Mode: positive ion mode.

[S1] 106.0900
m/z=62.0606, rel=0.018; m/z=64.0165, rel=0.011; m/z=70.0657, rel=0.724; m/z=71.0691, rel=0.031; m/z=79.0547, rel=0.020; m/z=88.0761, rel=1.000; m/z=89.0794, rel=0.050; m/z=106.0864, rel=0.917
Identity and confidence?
Unknown. Elutes at 2.5 min.

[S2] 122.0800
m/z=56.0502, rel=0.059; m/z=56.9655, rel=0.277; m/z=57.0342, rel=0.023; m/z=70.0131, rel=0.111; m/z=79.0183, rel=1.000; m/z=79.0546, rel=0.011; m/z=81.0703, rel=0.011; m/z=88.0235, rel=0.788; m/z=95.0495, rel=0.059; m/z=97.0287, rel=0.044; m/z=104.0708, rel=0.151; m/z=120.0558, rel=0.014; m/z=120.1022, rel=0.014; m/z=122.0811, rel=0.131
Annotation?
Neutral losses: H2O to 104.0708. Fragments with one fitting formula: 104.0708 C4H10NO2+. Elutes at 2.5 min.

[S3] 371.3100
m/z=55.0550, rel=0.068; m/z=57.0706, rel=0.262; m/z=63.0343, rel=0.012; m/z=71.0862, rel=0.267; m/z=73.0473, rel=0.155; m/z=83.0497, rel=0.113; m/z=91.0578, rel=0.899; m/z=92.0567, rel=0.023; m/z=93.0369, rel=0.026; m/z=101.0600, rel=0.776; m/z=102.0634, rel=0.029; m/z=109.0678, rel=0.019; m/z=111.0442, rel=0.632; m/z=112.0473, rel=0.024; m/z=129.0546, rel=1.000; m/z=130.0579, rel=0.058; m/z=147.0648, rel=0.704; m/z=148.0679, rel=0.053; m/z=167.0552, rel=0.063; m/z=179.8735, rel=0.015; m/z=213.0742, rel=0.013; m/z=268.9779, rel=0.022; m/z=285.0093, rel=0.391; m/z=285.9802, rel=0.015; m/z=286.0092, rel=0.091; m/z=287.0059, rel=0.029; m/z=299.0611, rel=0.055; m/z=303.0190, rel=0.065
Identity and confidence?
Fragments with one fitting formula: 111.0442 C6H7O2+, 101.0600 C5H9O2+, 71.0862 C5H11+. Elutes at 1.3 min.

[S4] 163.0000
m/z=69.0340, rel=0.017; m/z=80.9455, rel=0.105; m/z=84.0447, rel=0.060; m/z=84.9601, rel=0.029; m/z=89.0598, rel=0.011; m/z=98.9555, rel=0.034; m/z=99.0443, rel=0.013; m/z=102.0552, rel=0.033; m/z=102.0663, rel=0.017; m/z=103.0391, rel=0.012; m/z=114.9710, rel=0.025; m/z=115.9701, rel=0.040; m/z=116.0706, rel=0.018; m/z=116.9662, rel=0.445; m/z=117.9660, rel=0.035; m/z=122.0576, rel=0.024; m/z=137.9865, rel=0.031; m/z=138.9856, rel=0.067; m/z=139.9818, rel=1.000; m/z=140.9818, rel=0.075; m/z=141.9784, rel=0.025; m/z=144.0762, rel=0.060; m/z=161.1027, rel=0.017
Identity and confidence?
Reads as inorganic or metal-containing ion. Elutes at 2.6 min.

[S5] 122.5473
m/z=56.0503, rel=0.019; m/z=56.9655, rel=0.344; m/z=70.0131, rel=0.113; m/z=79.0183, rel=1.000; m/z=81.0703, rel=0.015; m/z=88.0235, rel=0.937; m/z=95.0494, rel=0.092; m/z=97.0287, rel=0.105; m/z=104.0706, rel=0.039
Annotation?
Unassigned. Elutes at 1.6 min.

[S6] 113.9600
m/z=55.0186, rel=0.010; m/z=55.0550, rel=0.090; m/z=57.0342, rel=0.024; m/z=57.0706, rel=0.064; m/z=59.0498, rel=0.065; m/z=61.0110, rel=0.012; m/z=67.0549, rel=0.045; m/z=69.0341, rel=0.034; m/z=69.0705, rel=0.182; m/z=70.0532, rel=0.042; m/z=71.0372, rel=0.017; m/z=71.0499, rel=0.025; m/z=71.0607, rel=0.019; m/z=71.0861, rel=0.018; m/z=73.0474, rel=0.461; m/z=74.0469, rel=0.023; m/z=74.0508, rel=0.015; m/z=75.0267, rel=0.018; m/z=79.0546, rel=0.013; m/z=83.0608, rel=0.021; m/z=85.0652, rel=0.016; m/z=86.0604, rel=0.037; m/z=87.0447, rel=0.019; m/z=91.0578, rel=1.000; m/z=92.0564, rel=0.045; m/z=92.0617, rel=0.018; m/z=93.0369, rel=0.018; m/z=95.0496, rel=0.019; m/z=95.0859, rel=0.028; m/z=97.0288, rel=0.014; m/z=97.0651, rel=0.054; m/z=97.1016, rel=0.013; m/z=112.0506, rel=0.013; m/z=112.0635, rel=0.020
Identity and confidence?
Not annotated. Elutes at 1.1 min.

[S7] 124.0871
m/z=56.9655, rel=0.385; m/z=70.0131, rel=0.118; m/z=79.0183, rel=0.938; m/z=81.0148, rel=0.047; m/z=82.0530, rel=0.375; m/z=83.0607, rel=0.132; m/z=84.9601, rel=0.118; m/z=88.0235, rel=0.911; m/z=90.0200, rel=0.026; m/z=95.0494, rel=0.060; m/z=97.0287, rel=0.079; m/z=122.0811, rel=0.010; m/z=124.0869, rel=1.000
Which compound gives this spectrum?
Tentative composition C6H10N3+. Possibly formed in the source. Much of the strong signal is not assigned to this ion. Elutes at 1.5 min.

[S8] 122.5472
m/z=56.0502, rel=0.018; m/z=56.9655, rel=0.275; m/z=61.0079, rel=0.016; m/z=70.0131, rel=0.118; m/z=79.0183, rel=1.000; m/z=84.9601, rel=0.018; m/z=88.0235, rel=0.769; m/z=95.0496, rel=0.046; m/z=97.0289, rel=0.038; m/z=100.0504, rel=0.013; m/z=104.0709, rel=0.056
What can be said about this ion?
No annotation. Elutes at 2.4 min.

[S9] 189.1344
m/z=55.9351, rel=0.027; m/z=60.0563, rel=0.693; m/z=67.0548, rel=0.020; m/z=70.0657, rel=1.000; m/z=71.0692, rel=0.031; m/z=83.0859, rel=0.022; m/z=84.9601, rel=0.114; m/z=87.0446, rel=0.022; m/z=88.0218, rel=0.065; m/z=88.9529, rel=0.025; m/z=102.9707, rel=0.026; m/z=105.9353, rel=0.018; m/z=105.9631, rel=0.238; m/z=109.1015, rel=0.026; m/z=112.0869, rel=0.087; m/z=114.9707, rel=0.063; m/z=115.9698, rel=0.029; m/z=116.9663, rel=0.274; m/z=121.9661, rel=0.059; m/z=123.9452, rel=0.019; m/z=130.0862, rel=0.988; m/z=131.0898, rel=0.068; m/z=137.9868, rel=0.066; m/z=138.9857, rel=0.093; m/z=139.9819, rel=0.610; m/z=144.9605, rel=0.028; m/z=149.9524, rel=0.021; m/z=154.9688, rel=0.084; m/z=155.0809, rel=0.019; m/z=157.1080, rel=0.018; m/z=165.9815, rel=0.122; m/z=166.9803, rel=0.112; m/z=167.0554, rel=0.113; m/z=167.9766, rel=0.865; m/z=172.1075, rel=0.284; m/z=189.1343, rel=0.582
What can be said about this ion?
Main product ions: 130.0862 C6H12NO2+, 70.0657 C4H8N+. Ion C7H17N4O2+, likely [M+H]+ of C7H16N4O2; structure open. Elutes at 2.5 min.

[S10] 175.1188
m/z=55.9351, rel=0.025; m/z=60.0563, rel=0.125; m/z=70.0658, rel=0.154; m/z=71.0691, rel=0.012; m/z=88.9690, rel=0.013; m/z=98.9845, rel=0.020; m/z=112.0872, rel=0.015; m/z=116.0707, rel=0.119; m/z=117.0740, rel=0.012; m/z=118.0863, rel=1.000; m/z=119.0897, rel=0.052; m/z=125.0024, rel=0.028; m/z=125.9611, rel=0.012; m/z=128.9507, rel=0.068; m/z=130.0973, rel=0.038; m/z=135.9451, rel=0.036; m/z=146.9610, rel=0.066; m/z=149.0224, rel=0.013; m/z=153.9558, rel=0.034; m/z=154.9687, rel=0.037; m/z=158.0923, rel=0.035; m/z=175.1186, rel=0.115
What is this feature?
Peaks explained: 118.0863 C5H12NO2+, 116.0707 C5H10NO2+, 70.0658 C4H8N+. Likely Arginine, NC(N)=NCCCC(N)C(=O)O (C6H14N4O2, [M+H]+). Class: Carboxylic acids and derivatives. Elutes at 2.6 min.
Chance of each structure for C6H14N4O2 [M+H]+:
Arginine, NC(N)=NCCCC(N)C(=O)O 77%
something else 23%

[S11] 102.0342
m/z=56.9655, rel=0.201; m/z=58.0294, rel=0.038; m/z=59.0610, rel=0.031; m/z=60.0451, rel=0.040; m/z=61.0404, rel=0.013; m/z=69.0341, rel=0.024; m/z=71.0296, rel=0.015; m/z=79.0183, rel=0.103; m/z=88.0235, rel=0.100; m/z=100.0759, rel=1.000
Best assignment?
No annotation. Elutes at 2.4 min.

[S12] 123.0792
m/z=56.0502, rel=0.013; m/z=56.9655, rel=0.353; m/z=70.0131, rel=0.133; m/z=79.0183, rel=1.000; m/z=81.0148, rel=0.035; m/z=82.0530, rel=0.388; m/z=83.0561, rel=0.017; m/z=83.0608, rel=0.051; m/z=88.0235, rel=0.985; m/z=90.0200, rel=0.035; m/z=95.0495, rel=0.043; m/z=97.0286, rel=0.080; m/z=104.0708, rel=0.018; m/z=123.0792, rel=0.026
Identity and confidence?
Fragments: 95.0495 C6H7O+, 79.0183 C5H3O+. Tentative composition C8H11O+. Much of the strong signal is not assigned to this ion. Elutes at 1.5 min.

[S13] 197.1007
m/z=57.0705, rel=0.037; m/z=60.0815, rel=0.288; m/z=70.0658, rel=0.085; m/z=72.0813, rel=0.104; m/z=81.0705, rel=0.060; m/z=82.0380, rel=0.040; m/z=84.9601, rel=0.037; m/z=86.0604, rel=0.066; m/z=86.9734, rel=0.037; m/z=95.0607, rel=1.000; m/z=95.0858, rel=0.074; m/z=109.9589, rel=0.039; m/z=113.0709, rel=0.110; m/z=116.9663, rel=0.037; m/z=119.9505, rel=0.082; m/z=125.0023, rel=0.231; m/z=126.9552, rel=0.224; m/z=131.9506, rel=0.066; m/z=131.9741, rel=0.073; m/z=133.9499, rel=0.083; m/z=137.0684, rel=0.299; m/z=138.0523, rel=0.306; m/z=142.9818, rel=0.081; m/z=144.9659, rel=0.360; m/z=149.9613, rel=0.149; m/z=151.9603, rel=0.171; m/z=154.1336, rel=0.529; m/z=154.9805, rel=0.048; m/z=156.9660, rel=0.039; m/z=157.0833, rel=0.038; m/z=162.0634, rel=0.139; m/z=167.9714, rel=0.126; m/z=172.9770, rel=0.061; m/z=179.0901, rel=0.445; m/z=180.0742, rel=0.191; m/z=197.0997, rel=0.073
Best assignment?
Neutral losses: NH3 to 180.0742, H2O to 179.0901, H2O + NH3 to 162.0634. Ion C6H14N4NaO2+, likely [M+Na]+ of C6H14N4O2; structure open. Elutes at 2.5 min.
Chance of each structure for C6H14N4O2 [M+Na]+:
Arginine, NC(N)=NCCCC(N)C(=O)O 36%
2-amino-5-(carbamoylamino)pentanamide, NC(=O)NCCCC(N)C(N)=O 3%
something else 61%

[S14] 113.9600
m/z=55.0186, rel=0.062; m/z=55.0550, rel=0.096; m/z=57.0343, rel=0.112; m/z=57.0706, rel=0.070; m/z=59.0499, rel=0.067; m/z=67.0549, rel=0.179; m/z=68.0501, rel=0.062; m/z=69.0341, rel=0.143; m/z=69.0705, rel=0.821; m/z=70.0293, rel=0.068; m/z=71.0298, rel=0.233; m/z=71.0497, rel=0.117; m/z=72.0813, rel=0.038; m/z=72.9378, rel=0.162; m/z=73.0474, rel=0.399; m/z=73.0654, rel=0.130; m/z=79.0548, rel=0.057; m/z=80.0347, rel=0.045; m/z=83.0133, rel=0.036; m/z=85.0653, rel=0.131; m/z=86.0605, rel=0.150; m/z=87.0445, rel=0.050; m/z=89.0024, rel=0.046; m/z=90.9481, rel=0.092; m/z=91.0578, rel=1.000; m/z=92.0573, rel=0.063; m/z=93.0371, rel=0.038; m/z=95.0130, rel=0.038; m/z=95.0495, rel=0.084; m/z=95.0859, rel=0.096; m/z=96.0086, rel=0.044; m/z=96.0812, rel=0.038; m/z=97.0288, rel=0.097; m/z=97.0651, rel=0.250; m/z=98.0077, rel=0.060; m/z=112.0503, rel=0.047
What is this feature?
Unknown. Elutes at 1.7 min.

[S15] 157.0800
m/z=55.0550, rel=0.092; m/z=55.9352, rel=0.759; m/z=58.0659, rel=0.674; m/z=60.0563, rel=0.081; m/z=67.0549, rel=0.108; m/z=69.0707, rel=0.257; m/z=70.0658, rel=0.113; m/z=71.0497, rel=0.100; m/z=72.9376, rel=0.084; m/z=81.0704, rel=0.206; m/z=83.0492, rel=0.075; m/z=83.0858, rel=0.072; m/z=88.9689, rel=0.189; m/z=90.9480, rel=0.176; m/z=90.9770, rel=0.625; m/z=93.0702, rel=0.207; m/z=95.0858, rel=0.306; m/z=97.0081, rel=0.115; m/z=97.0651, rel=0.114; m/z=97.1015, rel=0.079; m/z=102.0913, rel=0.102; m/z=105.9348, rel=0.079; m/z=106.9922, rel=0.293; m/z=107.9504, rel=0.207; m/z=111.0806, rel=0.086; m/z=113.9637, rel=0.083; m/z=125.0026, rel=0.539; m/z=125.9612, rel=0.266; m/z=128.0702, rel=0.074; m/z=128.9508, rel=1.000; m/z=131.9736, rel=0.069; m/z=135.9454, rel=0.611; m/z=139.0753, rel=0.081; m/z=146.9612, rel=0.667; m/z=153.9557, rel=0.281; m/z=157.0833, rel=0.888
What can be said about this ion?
Fragments with one fitting formula: 95.0858 C7H11+, 69.0707 C5H9+, 58.0659 C3H8N+. Elutes at 2.5 min.

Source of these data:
Acquired on: Q Exactive
Preparation in this study: Purified compounds analysed on a Q Exactive mass spectrometer.
This injection: method: Q Exactive; run type: standard
Project: Theonella swinhoei standards
